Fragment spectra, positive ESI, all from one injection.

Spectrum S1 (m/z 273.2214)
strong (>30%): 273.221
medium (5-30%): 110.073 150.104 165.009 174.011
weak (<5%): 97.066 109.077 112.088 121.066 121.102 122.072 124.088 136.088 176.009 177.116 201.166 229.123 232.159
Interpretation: Ion formula probably C19H29O+. This scan alone may not settle the call. Retention time: 6.6 min.

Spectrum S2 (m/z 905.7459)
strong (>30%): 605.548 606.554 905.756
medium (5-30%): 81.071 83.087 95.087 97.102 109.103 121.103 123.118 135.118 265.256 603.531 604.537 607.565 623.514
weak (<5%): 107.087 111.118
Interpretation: Small ions: 81.071 C6H9+. Retention time: 6.7 min.

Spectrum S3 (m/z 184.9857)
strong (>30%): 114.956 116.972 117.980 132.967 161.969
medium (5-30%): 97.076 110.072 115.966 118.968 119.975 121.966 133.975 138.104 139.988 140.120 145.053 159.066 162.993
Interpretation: Reads as inorganic or metal-containing ion. (p = 0.80). Retention time: 6.7 min.

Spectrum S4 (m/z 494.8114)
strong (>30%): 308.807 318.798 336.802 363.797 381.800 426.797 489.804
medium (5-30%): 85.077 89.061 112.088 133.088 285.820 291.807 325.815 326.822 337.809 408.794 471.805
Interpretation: Reads as inorganic or metal-containing ion. (p = 0.80). Retention time: 6.7 min.

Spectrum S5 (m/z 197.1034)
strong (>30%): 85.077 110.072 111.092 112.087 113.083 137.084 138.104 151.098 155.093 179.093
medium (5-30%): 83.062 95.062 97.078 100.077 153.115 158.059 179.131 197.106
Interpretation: Ion C8H13N4O2+, likely [M+H]+ of C8H12N4O2; structure open. Retention time: 6.7 min.

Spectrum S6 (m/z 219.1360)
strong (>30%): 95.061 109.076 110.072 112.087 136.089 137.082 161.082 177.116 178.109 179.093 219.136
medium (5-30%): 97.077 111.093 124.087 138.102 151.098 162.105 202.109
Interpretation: Ion formula C10H15N6+; adduct and structure open. Retention time: 6.7 min.

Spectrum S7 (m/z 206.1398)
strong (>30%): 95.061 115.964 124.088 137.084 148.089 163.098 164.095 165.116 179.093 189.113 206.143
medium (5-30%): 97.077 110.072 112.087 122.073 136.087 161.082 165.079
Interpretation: Losses from the precursor: NH3 to 189.113, C2H7N to 161.082. Small ions: 161.082 C8H9N4+, 136.087 C7H10N3+, 95.061 C5H7N2+. Retention time: 6.7 min.

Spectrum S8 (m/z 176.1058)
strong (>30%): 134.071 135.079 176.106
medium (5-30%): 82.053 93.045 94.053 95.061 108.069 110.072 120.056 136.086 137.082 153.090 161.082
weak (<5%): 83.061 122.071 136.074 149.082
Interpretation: Small ions: 134.071 C7H8N3+, 120.056 C6H6N3+. Retention time: 6.7 min.

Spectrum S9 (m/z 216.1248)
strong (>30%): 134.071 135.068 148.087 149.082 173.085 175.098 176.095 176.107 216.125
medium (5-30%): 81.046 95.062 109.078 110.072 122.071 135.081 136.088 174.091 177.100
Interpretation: Ion formula probably C11H14N5+. The call may need more than this one scan. Retention time: 6.7 min.

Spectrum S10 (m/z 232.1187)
strong (>30%): 83.061 [C4H7N2+] 148.087 [C8H10N3+ loss of C3H4N2O] 149.084 [C9H11NO+•] 150.066 [C7H8N3O+ loss of C4H6N2] 151.098 [C7H11N4+ loss of C4H3NO]
medium (5-30%): 95.062 107.061 [C6H7N2+] 109.076 [C6H9N2+] 110.073 112.087 [C5H10N3+] 122.071 [C6H8N3+] 124.087 [C6H10N3+] 136.087 [C7H10N3+ loss of C4H4N2O] 150.105 175.098 [C9H11N4+ loss of C2H3NO] 190.111 192.125 216.124
Interpretation: Ion formula probably C11H14N5O+. The call may need more than this one scan. (p = 0.67). Retention time: 6.7 min.

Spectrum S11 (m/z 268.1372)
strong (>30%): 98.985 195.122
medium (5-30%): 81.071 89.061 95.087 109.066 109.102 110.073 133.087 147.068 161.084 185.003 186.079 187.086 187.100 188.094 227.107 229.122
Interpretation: Not annotated. Retention time: 6.7 min.

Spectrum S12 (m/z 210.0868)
strong (>30%): 168.077 [C7H10N3O2+ loss of C2H2O]
medium (5-30%): 86.061 97.078 99.046 105.034 [C7H5O+] 110.073 111.092 [C6H11N2+ loss of C3HNO3] 122.072 [C6H8N3+ loss of C3H4O3] 124.089 149.060 150.066 [C7H8N3O+ loss of C2H4O2] 165.114 169.081
weak (<5%): 83.062 112.089 151.113 152.120 163.100
Interpretation: Ion formula probably C9H12N3O3+. (p = 0.85). Retention time: 6.7 min.

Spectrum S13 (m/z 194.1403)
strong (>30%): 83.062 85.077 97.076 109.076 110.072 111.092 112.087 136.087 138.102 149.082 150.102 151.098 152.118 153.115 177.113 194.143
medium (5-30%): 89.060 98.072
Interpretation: Candidate ion formulas, none certain: C9H16N5+ 0.83. The first would be C9H15N5 as [M+H]+. Assuming C9H16N5+: fragments: 152.118 C8H14N3+, 151.098 C7H11N4+, 150.102 C8H12N3+, 149.082 C7H9N4+, 138.102 C7H12N3+, 136.087 C7H10N3+, 112.087 C5H10N3+, 111.092 C6H11N2+, 110.072 C5H8N3+, 109.076 C6H9N2+, 98.072 C4H8N3+, 97.076 C5H9N2+. Losses from the precursor: NH3 to 177.113, C2H7N to 149.082. Retention time: 6.8 min.

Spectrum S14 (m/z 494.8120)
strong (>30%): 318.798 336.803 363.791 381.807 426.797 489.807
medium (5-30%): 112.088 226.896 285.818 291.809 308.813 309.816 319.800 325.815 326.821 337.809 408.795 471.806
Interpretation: Reads as inorganic or metal-containing ion. (p = 0.80). Retention time: 6.8 min.

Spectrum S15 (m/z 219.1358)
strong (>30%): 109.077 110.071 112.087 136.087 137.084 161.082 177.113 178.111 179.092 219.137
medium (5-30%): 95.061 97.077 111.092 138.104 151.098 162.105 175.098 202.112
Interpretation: Possibly a dimer of the ion at 110.071. Small ions: 161.082 C8H9N4+, 136.087 C7H10N3+, 111.092 C6H11N2+, 97.077 C5H9N2+. Retention time: 6.8 min.

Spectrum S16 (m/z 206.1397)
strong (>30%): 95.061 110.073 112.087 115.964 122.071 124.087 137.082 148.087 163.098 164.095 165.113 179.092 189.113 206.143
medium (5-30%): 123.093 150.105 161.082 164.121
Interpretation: Losses from the precursor: NH3 to 189.113, C2H7N to 161.082. Small ions: 161.082 C8H9N4+, 148.087 C8H10N3+, 122.071 C6H8N3+, 95.061 C5H7N2+. Retention time: 6.8 min.

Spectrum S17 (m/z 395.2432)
strong (>30%): 349.238 [C21H33O4+ loss of CH2O2] 395.241 [precursor]
medium (5-30%): 189.008 303.234 [C20H31O2+ loss of C2H4O4] 331.182 350.244 355.194
weak (<5%): 87.914 182.141
Interpretation: Ion formula probably C22H35O6+. This scan alone may not settle the call. (p = 0.69). Retention time: 6.8 min.
Candidates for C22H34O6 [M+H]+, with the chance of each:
  CC(C)(CCCCc1ccc(O)c(CCCCC(C)(C)C(=O)O)c1O)C(=O)O, p=0.10
  CC(C)(CCCCc1cc(CCCCC(C)(C)C(=O)O)c(O)cc1O)OC=O, p=0.05
  CC(C)(CCCCc1cc(O)c(CCCCC(C)(C)C(=O)O)cc1O)C(=O)O, p=0.04
  CC(C)(CCCCc1cc(CCCCC(C)(C)C(=O)O)c(O)cc1O)C(=O)O, p=0.03
  CC(C)(CCCCc1ccc(CCCCC(C)(C)C(=O)O)c(O)c1O)OC=O, p=0.03
  not listed, p=0.75

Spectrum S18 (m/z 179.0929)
strong (>30%): 137.082 [C6H9N4+ loss of C2H2O]
medium (5-30%): 95.061 [C5H7N2+ loss of C3H4N2O] 96.056 [C4H6N3+ loss of C4H5NO] 97.076 [C5H9N2+ loss of C3H2N2O] 110.072 [C5H8N3+ loss of C3H3NO] 111.092 [C6H11N2+ loss of C2N2O] 112.087 [C5H10N3+ loss of C3HNO] 116.972 120.056 [C6H6N3+ loss of C2H5NO] 122.071 [C6H8N3+ loss of C2H3NO] 136.087 [C7H10N3+ loss of HNCO] 138.086 138.102 139.061 [C5H7N4O+ loss of C3H4] 139.098 161.082 [C8H9N4+ loss of H2O] 162.102 179.093 [precursor]
Interpretation: Ion C8H11N4O+, likely [M+H]+ of C8H10N4O; structure open. (p = 0.84). Retention time: 6.8 min.

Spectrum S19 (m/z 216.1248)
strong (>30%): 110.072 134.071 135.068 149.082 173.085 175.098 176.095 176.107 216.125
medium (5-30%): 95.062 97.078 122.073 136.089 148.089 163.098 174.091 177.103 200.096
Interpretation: Ion formula probably C11H14N5+. The call may need more than this one scan. Much of the strong signal is not assigned to this ion. Retention time: 6.8 min.

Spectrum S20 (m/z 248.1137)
strong (>30%): 124.087 [C6H10N3+] 137.084 [C8H11NO+•] 161.082 [C8H9N4+ loss of C3H5NO2] 179.093 [C8H11N4O+ loss of C3H3NO]
medium (5-30%): 95.062 97.077 110.073 111.093 112.089 122.073 136.088 [C7H10N3+] 162.088 163.100 165.079 [C9H11NO2+•] 202.112 205.123 207.091 220.119 [C10H14N5O+ loss of CO]
Interpretation: Ion formula probably C11H14N5O2+. (p = 0.61). Retention time: 6.8 min.

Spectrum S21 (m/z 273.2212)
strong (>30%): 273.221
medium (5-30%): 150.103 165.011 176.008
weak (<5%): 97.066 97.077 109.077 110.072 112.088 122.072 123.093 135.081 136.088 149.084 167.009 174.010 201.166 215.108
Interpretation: Ion formula probably C19H29O+. This scan alone may not settle the call. Retention time: 6.9 min.

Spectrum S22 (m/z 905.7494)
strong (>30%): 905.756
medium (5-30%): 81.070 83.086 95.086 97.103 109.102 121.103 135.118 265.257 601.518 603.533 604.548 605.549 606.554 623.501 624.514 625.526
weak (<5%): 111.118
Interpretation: Small ions: 109.102 C8H13+, 95.086 C7H11+, 83.086 C6H11+, 81.070 C6H9+. Retention time: 6.9 min.

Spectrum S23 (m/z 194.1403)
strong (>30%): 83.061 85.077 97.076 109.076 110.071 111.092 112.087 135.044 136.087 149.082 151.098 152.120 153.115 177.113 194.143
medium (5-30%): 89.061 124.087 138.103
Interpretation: Losses from the precursor: NH3 to 177.113, C2H7N to 149.082. Small ions: 149.082 C7H9N4+, 138.103 C7H12N3+, 136.087 C7H10N3+, 124.087 C6H10N3+, 111.092 C6H11N2+, 109.076 C6H9N2+, 97.076 C5H9N2+, 85.077 C4H9N2+, 83.061 C4H7N2+. Retention time: 6.9 min.

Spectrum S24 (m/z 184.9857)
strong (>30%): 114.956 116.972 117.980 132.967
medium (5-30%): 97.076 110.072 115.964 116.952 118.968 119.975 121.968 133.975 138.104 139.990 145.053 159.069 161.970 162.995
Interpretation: Reads as inorganic or metal-containing ion. (p = 0.80). Retention time: 6.9 min.

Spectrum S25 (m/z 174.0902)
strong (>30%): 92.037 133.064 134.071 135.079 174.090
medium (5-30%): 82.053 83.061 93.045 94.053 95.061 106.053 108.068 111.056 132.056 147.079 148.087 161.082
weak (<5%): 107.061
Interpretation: Small ions: 132.056 C7H6N3+, 107.061 C6H7N2+. Retention time: 6.9 min.

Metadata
Organism or sample type: Homo sapiens
MS platform: Q Exactive
Preparation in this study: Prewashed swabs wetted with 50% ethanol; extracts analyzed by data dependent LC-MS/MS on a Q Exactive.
Material: skin and surface swab
Extract: 50% ethanol swab
Title: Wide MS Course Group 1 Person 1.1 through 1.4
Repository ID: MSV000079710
